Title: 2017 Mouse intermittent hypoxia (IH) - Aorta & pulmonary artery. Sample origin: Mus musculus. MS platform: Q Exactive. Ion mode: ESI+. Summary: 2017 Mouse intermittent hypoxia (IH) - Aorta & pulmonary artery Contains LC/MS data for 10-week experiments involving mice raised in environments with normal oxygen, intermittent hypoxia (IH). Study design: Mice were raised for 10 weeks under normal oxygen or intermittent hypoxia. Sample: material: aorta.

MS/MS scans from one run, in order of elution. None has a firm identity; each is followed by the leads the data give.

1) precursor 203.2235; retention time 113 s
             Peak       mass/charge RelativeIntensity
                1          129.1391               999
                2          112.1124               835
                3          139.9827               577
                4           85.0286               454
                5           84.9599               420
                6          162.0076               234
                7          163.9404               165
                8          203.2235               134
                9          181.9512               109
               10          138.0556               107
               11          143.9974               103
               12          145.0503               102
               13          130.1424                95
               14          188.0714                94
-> Likely Spermine, NCCCNCCCCNCCCN (C10H26N4, [M+H]+). Much of the strong signal is not assigned to this ion.

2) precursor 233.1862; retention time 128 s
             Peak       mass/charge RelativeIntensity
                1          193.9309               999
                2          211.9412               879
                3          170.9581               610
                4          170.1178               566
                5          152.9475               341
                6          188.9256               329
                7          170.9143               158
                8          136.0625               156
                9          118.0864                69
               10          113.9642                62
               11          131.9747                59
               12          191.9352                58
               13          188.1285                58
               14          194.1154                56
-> Ion formula probably C11H25N2O3+. This spectrum alone may not be enough to confirm it. Much of the strong signal is not assigned to this ion.

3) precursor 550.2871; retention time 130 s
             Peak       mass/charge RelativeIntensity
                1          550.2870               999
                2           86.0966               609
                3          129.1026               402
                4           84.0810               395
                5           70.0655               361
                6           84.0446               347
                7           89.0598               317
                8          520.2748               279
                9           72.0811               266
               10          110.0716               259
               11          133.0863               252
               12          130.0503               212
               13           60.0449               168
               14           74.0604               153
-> Neutral losses: CH2O to 520.2748. By mass alone: 129.1026 C6H13N2O+, 86.0966 C5H12N+, 84.0810 C5H10N+, 84.0446 C4H6NO+, 70.0655 C4H8N+. Commonly read as 86.0966 (leucine or isoleucine immonium), 84.0810 (lysine or pipecolate immonium), 84.0446 (glutamate or glutamine fragment), though other structures fit.

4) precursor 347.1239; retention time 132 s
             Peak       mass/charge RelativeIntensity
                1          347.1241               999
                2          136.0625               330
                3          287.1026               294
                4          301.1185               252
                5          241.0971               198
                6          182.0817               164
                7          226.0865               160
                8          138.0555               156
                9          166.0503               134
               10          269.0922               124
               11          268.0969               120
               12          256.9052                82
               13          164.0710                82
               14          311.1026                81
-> Peaks explained: 301.1185 C16H17N2O4+, 287.1026 C15H15N2O4+, 241.0971 C14H13N2O2+. Ion formula probably C17H19N2O6+.
Candidates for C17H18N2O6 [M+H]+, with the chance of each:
  O=Cc1cc(CCC(=O)O)c(Cc2[nH]c(C=O)cc2CCC(=O)O)[nH]1: 14%
  not listed: 86%

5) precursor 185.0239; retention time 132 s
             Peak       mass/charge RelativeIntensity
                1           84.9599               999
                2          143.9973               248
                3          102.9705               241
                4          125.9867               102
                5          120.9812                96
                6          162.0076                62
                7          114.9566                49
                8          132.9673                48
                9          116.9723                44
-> Reads as inorganic or metal-containing ion.

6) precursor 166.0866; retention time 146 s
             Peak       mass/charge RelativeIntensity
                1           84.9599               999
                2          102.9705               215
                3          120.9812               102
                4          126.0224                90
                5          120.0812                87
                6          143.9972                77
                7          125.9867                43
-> The ion is C9H12NO2+. Much of the strong signal is not assigned to this ion.

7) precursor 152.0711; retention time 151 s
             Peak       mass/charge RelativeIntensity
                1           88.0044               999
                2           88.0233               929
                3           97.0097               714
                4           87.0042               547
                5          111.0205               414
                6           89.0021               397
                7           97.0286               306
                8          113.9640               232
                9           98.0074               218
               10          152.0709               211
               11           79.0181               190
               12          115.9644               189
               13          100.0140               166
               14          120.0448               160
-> Neutral losses: CH4O to 120.0448. By mass alone: 79.0181 C5H3O+.

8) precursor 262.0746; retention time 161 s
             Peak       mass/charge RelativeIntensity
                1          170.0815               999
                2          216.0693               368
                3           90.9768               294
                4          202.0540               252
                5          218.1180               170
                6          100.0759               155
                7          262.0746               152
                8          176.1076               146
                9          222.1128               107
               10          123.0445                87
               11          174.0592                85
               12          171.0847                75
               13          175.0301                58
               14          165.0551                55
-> Tentative formulas, best first: C10H16NO5S+ 0.76. If right, neutral C10H15NO5S, [M+H]+. Assuming C10H16NO5S+: fragments: 216.0693 C9H14NO3S+, 170.0815 C8H12NO3+. Neutral losses: CH2O2 to 216.0693, C2H4O2 to 202.0540.

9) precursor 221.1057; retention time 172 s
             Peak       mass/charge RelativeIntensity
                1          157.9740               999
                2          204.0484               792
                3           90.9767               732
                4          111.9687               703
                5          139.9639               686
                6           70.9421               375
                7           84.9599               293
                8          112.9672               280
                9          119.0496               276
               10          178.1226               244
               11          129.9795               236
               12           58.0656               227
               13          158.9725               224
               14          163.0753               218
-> The ion is C10H18KN2O+. This ion alone may not settle the call. Much of the strong signal is not assigned to this ion.

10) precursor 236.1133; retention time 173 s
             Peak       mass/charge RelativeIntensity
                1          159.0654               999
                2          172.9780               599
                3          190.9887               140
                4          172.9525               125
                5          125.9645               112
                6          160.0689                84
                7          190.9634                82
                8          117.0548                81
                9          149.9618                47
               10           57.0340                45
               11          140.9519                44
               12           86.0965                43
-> Peaks explained: 159.0654 C7H11O4+, 117.0548 C5H9O3+, 57.0340 C3H5O+. Likely triacetin, CC(=O)OCC(COC(C)=O)OC(C)=O (C9H14O6, [M+NH4]+).
Candidates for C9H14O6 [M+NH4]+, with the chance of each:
  triacetin, CC(=O)OCC(COC(C)=O)OC(C)=O: 81%
  1,1-diacetyloxypropan-2-yl acetate, CC(=O)OC(C)C(OC(C)=O)OC(C)=O: 4%
  not listed: 15%

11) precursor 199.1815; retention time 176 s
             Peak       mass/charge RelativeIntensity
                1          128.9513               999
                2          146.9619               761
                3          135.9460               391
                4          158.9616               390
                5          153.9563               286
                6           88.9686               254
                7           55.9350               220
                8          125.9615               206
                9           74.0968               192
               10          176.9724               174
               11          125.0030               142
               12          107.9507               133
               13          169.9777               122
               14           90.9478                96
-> Reads as inorganic or metal-containing ion.

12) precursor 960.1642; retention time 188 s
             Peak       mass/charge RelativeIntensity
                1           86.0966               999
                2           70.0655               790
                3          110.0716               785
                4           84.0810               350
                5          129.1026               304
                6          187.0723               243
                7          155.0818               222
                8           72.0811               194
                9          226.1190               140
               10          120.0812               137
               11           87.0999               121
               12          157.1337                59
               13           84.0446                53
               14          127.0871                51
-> By mass alone: 129.1026 C6H13N2O+, 86.0966 C5H12N+, 84.0810 C5H10N+, 72.0811 C4H10N+, 70.0655 C4H8N+. Commonly read as 86.0966 (leucine or isoleucine immonium), 84.0810 (lysine or pipecolate immonium), 70.0655 (proline immonium), though other structures fit.

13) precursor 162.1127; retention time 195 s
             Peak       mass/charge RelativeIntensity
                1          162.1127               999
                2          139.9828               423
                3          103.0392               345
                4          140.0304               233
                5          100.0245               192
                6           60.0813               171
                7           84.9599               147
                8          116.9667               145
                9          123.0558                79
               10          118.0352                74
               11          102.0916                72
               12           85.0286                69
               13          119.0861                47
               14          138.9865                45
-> Neutral losses: C3H9N to 103.0392, C2H4O2 to 102.0916. By mass alone: 103.0392 C4H7O3+, 60.0813 C3H10N+.

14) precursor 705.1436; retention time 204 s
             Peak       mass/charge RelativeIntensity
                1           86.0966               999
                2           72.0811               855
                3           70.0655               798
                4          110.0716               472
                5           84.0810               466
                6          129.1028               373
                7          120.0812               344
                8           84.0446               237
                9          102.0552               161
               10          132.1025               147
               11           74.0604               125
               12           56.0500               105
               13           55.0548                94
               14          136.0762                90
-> By mass alone: 129.1028 C6H13N2O+, 86.0966 C5H12N+, 84.0810 C5H10N+, 72.0811 C4H10N+, 70.0655 C4H8N+. Commonly read as 84.0810 (lysine or pipecolate immonium), 70.0655 (proline immonium), though other structures fit.

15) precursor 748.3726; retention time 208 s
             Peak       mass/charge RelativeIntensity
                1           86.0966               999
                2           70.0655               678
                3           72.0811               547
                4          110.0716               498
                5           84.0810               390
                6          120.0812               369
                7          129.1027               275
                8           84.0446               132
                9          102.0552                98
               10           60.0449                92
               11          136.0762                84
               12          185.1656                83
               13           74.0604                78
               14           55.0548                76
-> By mass alone: 120.0812 C8H10N+, 86.0966 C5H12N+, 84.0810 C5H10N+, 72.0811 C4H10N+, 70.0655 C4H8N+. Commonly read as 120.0812 (phenylalanine immonium), 86.0966 (leucine or isoleucine immonium), 84.0810 (lysine or pipecolate immonium), though other structures fit.

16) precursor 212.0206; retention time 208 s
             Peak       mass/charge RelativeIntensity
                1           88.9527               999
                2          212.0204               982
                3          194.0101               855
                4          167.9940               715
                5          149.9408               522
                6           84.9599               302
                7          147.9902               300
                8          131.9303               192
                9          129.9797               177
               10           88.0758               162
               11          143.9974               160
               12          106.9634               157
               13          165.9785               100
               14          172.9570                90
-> Fragments: 194.0101 C9H8NS2+, 167.9940 C7H6NS2+, 165.9785 C7H4NS2+. Ion formula probably C9H10NOS2+.

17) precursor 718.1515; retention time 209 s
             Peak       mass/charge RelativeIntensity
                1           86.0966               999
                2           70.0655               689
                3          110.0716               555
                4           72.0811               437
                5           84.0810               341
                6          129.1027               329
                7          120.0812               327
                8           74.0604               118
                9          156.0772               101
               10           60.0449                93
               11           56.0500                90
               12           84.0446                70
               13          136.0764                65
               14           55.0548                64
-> By mass alone: 129.1027 C6H13N2O+, 86.0966 C5H12N+, 84.0810 C5H10N+, 72.0811 C4H10N+, 70.0655 C4H8N+. Commonly read as 86.0966 (leucine or isoleucine immonium), 84.0810 (lysine or pipecolate immonium), 70.0655 (proline immonium), though other structures fit.

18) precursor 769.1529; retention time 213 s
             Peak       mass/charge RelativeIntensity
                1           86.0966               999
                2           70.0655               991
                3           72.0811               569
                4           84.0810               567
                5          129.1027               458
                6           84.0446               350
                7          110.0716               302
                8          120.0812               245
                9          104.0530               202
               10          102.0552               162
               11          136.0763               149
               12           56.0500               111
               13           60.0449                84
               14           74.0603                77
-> By mass alone: 129.1027 C6H13N2O+, 86.0966 C5H12N+, 84.0810 C5H10N+, 72.0811 C4H10N+, 70.0655 C4H8N+. Commonly read as 84.0810 (lysine or pipecolate immonium), 70.0655 (proline immonium), though other structures fit.

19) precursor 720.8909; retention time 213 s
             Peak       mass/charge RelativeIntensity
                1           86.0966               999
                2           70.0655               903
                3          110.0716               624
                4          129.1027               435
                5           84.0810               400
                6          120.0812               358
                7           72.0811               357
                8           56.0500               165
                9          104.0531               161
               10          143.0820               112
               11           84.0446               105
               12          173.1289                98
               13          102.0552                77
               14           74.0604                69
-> By mass alone: 129.1027 C6H13N2O+, 120.0812 C8H10N+, 86.0966 C5H12N+, 84.0810 C5H10N+, 70.0655 C4H8N+. Commonly read as 120.0812 (phenylalanine immonium), 84.0810 (lysine or pipecolate immonium), 70.0655 (proline immonium), though other structures fit.

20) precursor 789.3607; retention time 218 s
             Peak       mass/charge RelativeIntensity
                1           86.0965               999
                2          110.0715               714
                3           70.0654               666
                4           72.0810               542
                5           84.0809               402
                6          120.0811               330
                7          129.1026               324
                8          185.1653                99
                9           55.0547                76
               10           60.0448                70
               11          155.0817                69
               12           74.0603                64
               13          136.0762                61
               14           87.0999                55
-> By mass alone: 110.0715 C5H8N3+, 86.0965 C5H12N+, 84.0809 C5H10N+, 72.0810 C4H10N+, 70.0654 C4H8N+. Commonly read as 110.0715 (histidine immonium), 86.0965 (leucine or isoleucine immonium), 84.0809 (lysine or pipecolate immonium), though other structures fit.

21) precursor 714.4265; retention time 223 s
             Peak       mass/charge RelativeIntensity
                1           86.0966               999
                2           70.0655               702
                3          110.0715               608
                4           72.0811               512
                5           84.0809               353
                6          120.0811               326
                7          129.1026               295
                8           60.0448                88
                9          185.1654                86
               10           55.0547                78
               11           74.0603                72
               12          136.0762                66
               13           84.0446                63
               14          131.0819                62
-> By mass alone: 110.0715 C5H8N3+, 86.0966 C5H12N+, 84.0809 C5H10N+, 72.0811 C4H10N+, 70.0655 C4H8N+. Commonly read as 110.0715 (histidine immonium), 86.0966 (leucine or isoleucine immonium), 84.0809 (lysine or pipecolate immonium), though other structures fit.

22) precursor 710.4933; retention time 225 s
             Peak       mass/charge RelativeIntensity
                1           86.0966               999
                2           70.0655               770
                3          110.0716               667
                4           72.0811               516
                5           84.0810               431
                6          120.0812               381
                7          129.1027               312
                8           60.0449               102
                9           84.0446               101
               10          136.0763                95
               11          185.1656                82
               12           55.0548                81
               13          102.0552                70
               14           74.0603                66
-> By mass alone: 120.0812 C8H10N+, 86.0966 C5H12N+, 84.0810 C5H10N+, 72.0811 C4H10N+, 70.0655 C4H8N+. Commonly read as 120.0812 (phenylalanine immonium), 86.0966 (leucine or isoleucine immonium), 84.0810 (lysine or pipecolate immonium), though other structures fit.

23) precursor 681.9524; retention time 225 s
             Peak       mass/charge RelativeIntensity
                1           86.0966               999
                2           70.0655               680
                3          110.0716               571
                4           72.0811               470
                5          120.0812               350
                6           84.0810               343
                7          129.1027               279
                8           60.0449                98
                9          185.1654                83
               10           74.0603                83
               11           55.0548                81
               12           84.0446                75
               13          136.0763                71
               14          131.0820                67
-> By mass alone: 120.0812 C8H10N+, 86.0966 C5H12N+, 84.0810 C5H10N+, 72.0811 C4H10N+, 70.0655 C4H8N+. Commonly read as 120.0812 (phenylalanine immonium), 86.0966 (leucine or isoleucine immonium), 84.0810 (lysine or pipecolate immonium), though other structures fit.

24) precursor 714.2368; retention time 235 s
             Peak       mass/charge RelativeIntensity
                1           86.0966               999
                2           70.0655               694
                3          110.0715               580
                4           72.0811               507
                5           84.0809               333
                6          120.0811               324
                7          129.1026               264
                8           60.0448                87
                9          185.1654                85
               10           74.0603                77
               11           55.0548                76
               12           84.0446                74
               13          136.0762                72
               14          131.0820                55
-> Tentative formulas, best first: C30H40N3O17+ 0.40. By mass alone: 120.0811 C8H10N+, 86.0966 C5H12N+, 84.0809 C5H10N+, 72.0811 C4H10N+, 70.0655 C4H8N+. Commonly read as 120.0811 (phenylalanine immonium), 86.0966 (leucine or isoleucine immonium), 84.0809 (lysine or pipecolate immonium), though other structures fit.

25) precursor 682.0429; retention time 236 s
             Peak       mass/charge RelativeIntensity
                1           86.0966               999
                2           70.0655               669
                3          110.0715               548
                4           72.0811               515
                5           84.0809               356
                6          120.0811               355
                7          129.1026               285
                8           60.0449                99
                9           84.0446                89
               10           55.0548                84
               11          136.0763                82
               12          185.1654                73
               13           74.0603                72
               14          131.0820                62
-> By mass alone: 120.0811 C8H10N+, 86.0966 C5H12N+, 84.0809 C5H10N+, 72.0811 C4H10N+, 70.0655 C4H8N+. Commonly read as 120.0811 (phenylalanine immonium), 86.0966 (leucine or isoleucine immonium), 84.0809 (lysine or pipecolate immonium), though other structures fit.

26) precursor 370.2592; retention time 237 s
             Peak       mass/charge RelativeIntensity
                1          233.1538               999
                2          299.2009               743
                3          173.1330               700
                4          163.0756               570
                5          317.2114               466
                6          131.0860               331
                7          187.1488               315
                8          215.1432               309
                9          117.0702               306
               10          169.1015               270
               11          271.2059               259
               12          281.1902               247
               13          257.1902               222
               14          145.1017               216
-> Peaks explained: 317.2114 C20H29O3+, 299.2009 C20H27O2+, 187.1488 C14H19+, 173.1330 C13H17+, 163.0756 C10H11O2+, 131.0860 C10H11+. The ion is C20H36NO5+.

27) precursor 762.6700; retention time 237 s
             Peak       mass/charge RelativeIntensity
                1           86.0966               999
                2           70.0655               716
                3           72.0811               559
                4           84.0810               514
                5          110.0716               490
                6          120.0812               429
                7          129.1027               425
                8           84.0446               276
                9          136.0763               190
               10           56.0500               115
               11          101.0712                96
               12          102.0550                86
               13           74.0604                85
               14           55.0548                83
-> By mass alone: 120.0812 C8H10N+, 86.0966 C5H12N+, 84.0810 C5H10N+, 72.0811 C4H10N+, 70.0655 C4H8N+. Commonly read as 120.0812 (phenylalanine immonium), 86.0966 (leucine or isoleucine immonium), 84.0810 (lysine or pipecolate immonium), though other structures fit.

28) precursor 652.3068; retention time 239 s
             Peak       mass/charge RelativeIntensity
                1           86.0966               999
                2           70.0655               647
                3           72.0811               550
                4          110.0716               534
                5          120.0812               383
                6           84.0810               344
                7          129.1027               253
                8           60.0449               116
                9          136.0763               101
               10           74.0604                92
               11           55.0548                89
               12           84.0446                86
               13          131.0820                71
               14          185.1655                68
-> By mass alone: 120.0812 C8H10N+, 86.0966 C5H12N+, 84.0810 C5H10N+, 72.0811 C4H10N+, 70.0655 C4H8N+. Commonly read as 120.0812 (phenylalanine immonium), 86.0966 (leucine or isoleucine immonium), 84.0810 (lysine or pipecolate immonium), though other structures fit.

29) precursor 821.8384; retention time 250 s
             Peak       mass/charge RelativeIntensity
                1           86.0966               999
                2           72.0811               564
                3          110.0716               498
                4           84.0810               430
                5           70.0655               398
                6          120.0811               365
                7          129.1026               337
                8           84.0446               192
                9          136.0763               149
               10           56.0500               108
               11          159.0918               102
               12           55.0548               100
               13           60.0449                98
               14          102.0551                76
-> By mass alone: 120.0811 C8H10N+, 86.0966 C5H12N+, 84.0810 C5H10N+, 72.0811 C4H10N+, 70.0655 C4H8N+. Commonly read as 120.0811 (phenylalanine immonium), 86.0966 (leucine or isoleucine immonium), 84.0810 (lysine or pipecolate immonium), though other structures fit.
